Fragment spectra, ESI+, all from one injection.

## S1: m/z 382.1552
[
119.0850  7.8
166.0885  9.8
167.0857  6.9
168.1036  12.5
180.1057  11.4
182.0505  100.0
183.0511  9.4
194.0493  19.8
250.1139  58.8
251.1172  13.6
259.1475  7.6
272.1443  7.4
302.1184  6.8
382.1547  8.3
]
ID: [M+H]+ of C16H23N5O4S, probably CSc1nc(NCC=C(C)C)c2ncn(C3OC(CO)C(O)C3O)c2n1. Retention 360 s.
Peak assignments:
119.0850 C9H11+
166.0885 C9H12NO2+
168.1036 C9H14NO2+
250.1139 C11H16N5S+ (piece *n1cnc2c(NCC=C(C)C)nc(SC)nc21)
272.1443 C12H22N3O2S+ (loss of C4H2N2O2)
382.1547 C16H24N5O4S+ (precursor)
Chance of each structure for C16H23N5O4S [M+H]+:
CSc1nc(NCC=C(C)C)c2ncn(C3OC(CO)C(O)C3O)c2n1 70%
none of these 30%

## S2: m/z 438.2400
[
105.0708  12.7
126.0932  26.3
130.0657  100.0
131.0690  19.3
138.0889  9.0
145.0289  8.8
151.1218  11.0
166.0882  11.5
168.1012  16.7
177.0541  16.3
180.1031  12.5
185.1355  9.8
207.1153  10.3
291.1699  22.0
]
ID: Formula candidates: C25H32N3O4+ 0.12. Retention 358 s.

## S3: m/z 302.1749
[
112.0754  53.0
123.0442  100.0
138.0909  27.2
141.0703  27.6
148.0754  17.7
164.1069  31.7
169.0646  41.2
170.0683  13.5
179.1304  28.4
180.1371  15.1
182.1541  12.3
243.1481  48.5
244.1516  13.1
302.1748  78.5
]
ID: Ion C18H24NO3+, likely [M+H]+ of C18H23NO3; structure open. Retention 386 s.
Peak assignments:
112.0754 C6H10NO+ (loss of C12H14O2)
123.0442 C7H7O2+ (loss of C11H17NO)
138.0909 C8H12NO+ (loss of C10H12O2)
141.0703 C11H9+ (loss of C7H15NO3)
148.0754 C9H10NO+ (loss of C9H14O2)
164.1069 C10H14NO+ (loss of C8H10O2)
169.0646 C12H9O+ (loss of C6H15NO2)
182.1541 C11H20NO+ (loss of C7H4O2)
302.1748 C18H24NO3+ (precursor)
Chance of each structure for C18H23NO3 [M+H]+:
O=C(C=CC=CCCc1ccc(O)c(O)c1)N1CCCCC1 (in silico) 17%
none of these 83%

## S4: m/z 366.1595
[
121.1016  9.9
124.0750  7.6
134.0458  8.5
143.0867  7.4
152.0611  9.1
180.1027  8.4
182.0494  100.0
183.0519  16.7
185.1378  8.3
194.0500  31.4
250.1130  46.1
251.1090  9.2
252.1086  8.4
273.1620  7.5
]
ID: Formula candidates: C15H28NO7S+ 0.29. Retention 376 s.

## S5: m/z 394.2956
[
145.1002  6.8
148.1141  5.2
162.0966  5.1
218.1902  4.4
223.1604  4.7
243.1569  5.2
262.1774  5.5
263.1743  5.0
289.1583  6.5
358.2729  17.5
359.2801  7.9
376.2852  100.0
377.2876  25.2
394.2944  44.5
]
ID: Best ion formula, uncertain: C23H40NO4+. Retention 410 s.
Peak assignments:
145.1002 C11H13+
148.1141 C10H14N+
218.1902 C15H24N+ (loss of C8H16O4)
358.2729 C23H36NO2+ (loss of 2 H2O)
376.2852 C23H38NO3+ (loss of H2O)
394.2944 C23H40NO4+ (precursor)

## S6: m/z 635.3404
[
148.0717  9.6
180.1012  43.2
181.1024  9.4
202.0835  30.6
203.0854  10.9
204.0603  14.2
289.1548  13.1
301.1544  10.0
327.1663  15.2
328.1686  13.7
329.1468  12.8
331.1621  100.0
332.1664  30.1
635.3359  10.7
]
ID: Best ion formula, uncertain: C33H48N4NaO7+. This scan alone may not settle the call. Retention 376 s.
Peak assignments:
148.0717 C4H10N3O3+
204.0603 C4H11N3NaO5+

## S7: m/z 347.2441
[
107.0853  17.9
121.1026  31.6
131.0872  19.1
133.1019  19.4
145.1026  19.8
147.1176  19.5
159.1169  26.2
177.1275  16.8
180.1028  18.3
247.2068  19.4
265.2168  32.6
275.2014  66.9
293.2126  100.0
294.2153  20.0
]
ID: Ion C18H35O6+, likely [M+H]+ of C18H34O6; structure open. Retention 364 s.
Peak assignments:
107.0853 C8H11+
121.1026 C9H13+
131.0872 C10H11+
133.1019 C10H13+
145.1026 C11H13+
147.1176 C11H15+
159.1169 C12H15+ (loss of C6H20O6)
177.1275 C12H17O+ (loss of C6H18O5)
247.2068 C17H27O+ (loss of CH8O5)
265.2168 C17H29O2+ (loss of CH6O4)
275.2014 C18H27O2+ (loss of H8O4)
293.2126 C18H29O3+ (loss of 3 H2O)
Chance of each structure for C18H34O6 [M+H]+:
Phloionic acid, O=C(O)CCCCCCCC(O)C(O)CCCCCCCC(=O)O 30%
none of these 70%

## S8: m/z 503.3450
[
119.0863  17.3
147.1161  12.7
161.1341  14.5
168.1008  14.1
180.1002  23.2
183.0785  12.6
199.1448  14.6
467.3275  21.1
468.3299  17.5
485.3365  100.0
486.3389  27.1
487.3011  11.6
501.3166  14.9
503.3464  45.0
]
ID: Mass differences fit H2O to 485.3365, 2 H2O to 467.3275. Retention 411 s.

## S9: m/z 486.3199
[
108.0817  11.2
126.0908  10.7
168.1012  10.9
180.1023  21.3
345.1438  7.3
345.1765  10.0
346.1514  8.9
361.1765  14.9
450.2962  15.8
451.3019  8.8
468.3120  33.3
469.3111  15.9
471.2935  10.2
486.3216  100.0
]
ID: Mass differences fit H2O to 468.3120, 2 H2O to 450.2962. Retention 377 s.

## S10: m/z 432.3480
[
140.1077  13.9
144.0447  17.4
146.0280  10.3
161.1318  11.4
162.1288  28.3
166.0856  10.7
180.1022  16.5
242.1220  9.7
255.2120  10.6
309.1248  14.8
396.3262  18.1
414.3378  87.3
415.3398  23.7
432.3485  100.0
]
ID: Best ion formula, uncertain: C27H46NO3+. Retention 362 s.
Peak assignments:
140.1077 C8H14NO+
144.0447 C9H6NO+
161.1318 C12H17+
162.1288 C11H16N+
166.0856 C9H12NO2+
255.2120 C19H27+ (loss of C8H19NO3)
396.3262 C27H42NO+ (loss of 2 H2O)
414.3378 C27H44NO2+ (loss of H2O)
432.3485 C27H46NO3+ (precursor)

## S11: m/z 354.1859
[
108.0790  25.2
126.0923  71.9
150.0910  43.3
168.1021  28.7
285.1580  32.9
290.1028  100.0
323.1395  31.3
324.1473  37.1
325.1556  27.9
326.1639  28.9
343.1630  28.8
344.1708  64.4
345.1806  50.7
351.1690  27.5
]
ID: No annotation. Retention 399 s.

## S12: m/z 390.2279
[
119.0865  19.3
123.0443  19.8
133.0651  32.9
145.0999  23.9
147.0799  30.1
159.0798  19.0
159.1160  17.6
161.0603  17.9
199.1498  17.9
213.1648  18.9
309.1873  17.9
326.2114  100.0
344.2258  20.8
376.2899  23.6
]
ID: Best ion formula, uncertain: C22H32NO5+. Retention 408 s.
Peak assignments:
119.0865 C9H11+
123.0443 C7H7O2+
133.0651 C9H9O+
147.0799 C10H11O+
159.0798 C11H11O+
159.1160 C12H15+
161.0603 C10H9O2+
199.1498 C15H19+ (loss of C7H13NO5)
213.1648 C16H21+ (loss of C6H11NO5)
309.1873 C21H25O2+ (loss of CH7NO3)
326.2114 C21H28NO2+ (loss of CH2O2 + H2O)
344.2258 C21H30NO3+ (loss of CH2O2)

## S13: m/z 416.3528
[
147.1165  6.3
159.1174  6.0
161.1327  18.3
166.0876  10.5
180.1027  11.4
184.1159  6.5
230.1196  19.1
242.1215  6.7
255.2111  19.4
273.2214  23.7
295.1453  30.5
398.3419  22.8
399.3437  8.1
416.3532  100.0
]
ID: The ion is C27H46NO2+. Retention 410 s.
Peak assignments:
147.1165 C11H15+
159.1174 C12H15+
161.1327 C12H17+
166.0876 C9H12NO2+
255.2111 C19H27+ (loss of C8H19NO2)
273.2214 C19H29O+ (loss of C8H17NO)
398.3419 C27H44NO+ (loss of H2O)
416.3532 C27H46NO2+ (precursor)

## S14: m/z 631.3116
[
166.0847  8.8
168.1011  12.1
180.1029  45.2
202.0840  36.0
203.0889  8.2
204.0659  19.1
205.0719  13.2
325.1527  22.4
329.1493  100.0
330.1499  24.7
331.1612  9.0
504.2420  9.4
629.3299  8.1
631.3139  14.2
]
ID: Ion C33H44N4NaO7+, likely [M+Na]+ of C33H44N4O7; structure open. Class: Tetrapyrroles and derivatives. Another ion of the same compound would help confirm this. Retention 362 s.

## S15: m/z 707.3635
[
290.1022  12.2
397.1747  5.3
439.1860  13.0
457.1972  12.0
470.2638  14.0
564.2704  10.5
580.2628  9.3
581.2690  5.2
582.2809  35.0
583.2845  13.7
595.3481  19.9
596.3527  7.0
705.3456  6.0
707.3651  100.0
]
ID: Formula candidates: C32H55N2O15+ 0.11. Retention 397 s.

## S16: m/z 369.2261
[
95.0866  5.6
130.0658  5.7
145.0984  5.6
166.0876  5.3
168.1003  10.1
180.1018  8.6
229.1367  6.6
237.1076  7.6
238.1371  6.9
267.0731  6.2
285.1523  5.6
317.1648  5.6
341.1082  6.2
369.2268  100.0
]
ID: The ion is C18H34NaO6+. Another ion of the same compound would help confirm this. Retention 366 s.

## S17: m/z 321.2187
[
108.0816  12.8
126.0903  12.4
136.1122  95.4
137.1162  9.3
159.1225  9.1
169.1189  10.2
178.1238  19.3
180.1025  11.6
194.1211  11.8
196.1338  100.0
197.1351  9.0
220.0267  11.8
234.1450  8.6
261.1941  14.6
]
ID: Best ion formula, uncertain: C18H29N2O3+. Retention 363 s.
Peak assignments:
108.0816 C7H10N+
126.0903 C7H12NO+ (loss of C11H17NO2)
136.1122 C9H14N+ (loss of C9H15NO3)
178.1238 C11H16NO+ (loss of C7H13NO2)
196.1338 C11H18NO2+ (loss of C7H11NO)

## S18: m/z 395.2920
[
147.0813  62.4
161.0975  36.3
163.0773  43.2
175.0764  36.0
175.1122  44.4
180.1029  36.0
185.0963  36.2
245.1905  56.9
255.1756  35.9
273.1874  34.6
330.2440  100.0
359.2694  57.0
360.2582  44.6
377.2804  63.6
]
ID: Mass differences fit H2O to 377.2804, 2 H2O to 359.2694. Formula candidates: C22H39N2O4+ 0.84. If right, neutral C22H38N2O4, [M+H]+. Under C22H39N2O4+: fragments: 377.2804 C22H37N2O3+, 360.2582 C22H34NO3+, 359.2694 C22H35N2O2+, 330.2440 C21H32NO2+, 245.1905 C17H25O+, 185.0963 C13H13O+, 175.1122 C12H15O+, 175.0764 C11H11O2+, 163.0773 C10H11O2+, 161.0975 C11H13O+, 147.0813 C10H11O+. Retention 378 s.

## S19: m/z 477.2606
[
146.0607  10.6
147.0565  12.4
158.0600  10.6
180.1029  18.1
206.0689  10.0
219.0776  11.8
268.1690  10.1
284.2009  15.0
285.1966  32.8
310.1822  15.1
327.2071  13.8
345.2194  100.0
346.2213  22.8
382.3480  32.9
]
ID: Best ion formula, uncertain: C25H37N2O7+. Retention 359 s.
Peak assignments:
146.0607 C9H8NO+
147.0565 C8H7N2O+
158.0600 C10H8NO+
206.0689 C7H12NO6+
219.0776 C11H11N2O3+
284.2009 C19H26NO+ (loss of C6H11NO6)
285.1966 C18H25N2O+ (loss of C7H12O6)
310.1822 C20H24NO2+ (loss of C5H13NO5)
327.2071 C20H27N2O2+ (loss of C5H10O5)
345.2194 C20H29N2O3+ (loss of C5H8O4)

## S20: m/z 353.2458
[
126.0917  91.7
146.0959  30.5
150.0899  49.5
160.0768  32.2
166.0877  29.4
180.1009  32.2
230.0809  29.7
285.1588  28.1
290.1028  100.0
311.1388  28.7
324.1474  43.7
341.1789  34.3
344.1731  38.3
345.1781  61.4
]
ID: The ion is C24H33O2+. May be an in-source fragment. Much of the strong signal is not assigned to this ion. Retention 398 s.

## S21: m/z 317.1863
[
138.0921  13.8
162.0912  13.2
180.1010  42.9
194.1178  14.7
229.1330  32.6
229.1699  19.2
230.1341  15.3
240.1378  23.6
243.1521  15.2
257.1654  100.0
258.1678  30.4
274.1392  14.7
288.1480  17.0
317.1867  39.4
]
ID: Mass differences fit C2H4O2 to 257.1654. Formula candidates: C18H25N2O3+ 0.16. Retention 405 s.

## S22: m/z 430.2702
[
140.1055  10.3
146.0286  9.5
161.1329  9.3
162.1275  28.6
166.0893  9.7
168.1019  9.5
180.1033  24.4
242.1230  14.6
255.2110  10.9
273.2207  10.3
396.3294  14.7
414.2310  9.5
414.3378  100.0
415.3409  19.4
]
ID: Not annotated. Retention 361 s.

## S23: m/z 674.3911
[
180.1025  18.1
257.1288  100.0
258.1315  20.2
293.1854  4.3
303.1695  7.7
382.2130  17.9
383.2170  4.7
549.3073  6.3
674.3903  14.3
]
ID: Ion C38H52N5O6+, likely [M+H]+ of C38H51N5O6; structure open. Retention 373 s.

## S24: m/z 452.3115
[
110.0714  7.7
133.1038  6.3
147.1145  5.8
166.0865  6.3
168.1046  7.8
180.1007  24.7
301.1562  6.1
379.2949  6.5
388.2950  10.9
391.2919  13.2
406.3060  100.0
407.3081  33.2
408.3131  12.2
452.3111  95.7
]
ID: Ion C24H42N3O5+, likely [M+H]+ of C24H41N3O5; structure open. This scan alone may not settle the call. Retention 383 s.
Peak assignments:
110.0714 C5H8N3+
133.1038 C10H13+
147.1145 C6H15N2O2+
166.0865 C9H12NO2+
168.1046 C9H14NO2+
379.2949 C22H39N2O3+ (loss of C2H3NO2)
406.3060 C23H40N3O3+ (loss of CH2O2)
452.3111 C24H42N3O5+ (precursor)
Chance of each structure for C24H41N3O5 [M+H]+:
O=C(O)CCCCCCCCCCCCCCCCC(=O)NC(Cc1cnc[nH]1)C(=O)O (in silico) 13%
none of these 87%

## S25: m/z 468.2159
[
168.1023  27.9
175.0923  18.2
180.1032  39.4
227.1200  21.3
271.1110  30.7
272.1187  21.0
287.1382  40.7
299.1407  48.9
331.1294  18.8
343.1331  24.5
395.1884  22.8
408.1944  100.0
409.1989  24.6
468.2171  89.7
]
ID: Best ion formula, uncertain: C25H30N3O6+. Retention 380 s.
Peak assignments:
168.1023 C9H14NO2+
227.1200 C14H15N2O+
272.1187 C18H14N3+ (loss of C7H16O6)
299.1407 C17H19N2O3+ (loss of C8H11NO3)
331.1294 C17H19N2O5+ (loss of C8H11NO)
395.1884 C24H27O5+ (loss of CH3N3O)
408.1944 C23H26N3O4+ (loss of C2H4O2)
468.2171 C25H30N3O6+ (precursor)

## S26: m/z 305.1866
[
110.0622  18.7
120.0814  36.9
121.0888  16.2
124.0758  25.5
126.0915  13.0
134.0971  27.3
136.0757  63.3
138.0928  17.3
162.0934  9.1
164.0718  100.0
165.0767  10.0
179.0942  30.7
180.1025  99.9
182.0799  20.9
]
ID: Best ion formula, uncertain: C17H25N2O3+. This spectrum alone may not be enough to confirm it. Retention 362 s.
Peak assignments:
110.0622 C6H8NO+ (loss of C11H17NO2)
120.0814 C8H10N+ (loss of C9H15NO3)
124.0758 C7H10NO+ (loss of C10H15NO2)
126.0915 C7H12NO+ (loss of C10H13NO2)
134.0971 C9H12N+ (loss of C8H13NO3)
136.0757 C8H10NO+ (loss of C9H15NO2)
138.0928 C8H12NO+ (loss of C9H13NO2)
162.0934 C10H12NO+ (loss of C7H13NO2)
164.0718 C9H10NO2+ (loss of C8H15NO)
Chance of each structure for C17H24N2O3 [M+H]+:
CC(NC(Cc1ccccc1)C(=O)O)C(=O)NC1CCCC1 (in silico) 10%
none of these 90%

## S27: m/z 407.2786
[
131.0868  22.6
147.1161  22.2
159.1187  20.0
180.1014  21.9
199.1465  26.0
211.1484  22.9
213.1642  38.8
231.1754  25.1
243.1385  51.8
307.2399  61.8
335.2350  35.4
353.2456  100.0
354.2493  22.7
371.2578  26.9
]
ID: Tentatively 3-alpha-7-beta-12-keto, CC(CCC(=O)O)C1CCC2C3C(O)CC4CC(O)CCC4(C)C3CC(=O)C12C (C24H38O5, [M+H]+). Retention 398 s.
Peak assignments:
131.0868 C10H11+
147.1161 C11H15+
159.1187 C12H15+
211.1484 C16H19+ (loss of C8H20O5)
213.1642 C16H21+ (loss of C8H18O5)
231.1754 C16H23O+ (loss of C8H16O4)
335.2350 C24H31O+ (loss of H8O4)
353.2456 C24H33O2+ (loss of 3 H2O)
371.2578 C24H35O3+ (loss of 2 H2O)
Chance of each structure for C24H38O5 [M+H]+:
3-alpha-7-beta-12-keto, CC(CCC(=O)O)C1CCC2C3C(O)CC4CC(O)CCC4(C)C3CC(=O)C12C 66%
CC(CCC(=O)O)C1CC(=O)C2C3CCC4CC(O)CCC4(C)C3CC(O)C12C 5%
none of these 29%

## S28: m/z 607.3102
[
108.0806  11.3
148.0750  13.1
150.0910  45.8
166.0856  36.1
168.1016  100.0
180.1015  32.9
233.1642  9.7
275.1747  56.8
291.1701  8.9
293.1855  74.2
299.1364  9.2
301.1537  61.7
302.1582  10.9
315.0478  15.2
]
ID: Ion C33H43N4O7+, likely [M+H]+ of C33H42N4O7; structure open. Retention 390 s.
Peak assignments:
108.0806 C7H10N+
299.1364 C12H19N4O5+

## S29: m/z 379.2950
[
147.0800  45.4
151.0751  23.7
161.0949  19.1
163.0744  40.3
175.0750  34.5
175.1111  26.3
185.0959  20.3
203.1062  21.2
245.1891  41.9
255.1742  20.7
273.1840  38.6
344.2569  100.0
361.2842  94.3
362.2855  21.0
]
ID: Best ion formula, uncertain: C22H39N2O3+. This scan alone may not settle the call. Retention 387 s.
Peak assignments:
147.0800 C10H11O+
151.0751 C9H11O2+
161.0949 C6H13N2O3+
175.0750 C11H11O2+
175.1111 C12H15O+
185.0959 C13H13O+ (loss of C9H26N2O2)
203.1062 C13H15O2+ (loss of C9H24N2O)
255.1742 C13H23N2O3+ (loss of C9H16)
344.2569 C22H34NO2+ (loss of H2O + NH3)
361.2842 C22H37N2O2+ (loss of H2O)

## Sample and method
The study covers: Homo sapiens, Rattus norvegicus
Instrument: maXis
Preparation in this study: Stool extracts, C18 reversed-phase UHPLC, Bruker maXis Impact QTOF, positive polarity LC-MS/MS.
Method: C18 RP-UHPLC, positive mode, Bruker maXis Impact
Material: stool
Study: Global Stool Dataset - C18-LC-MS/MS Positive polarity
Keywords: Stool
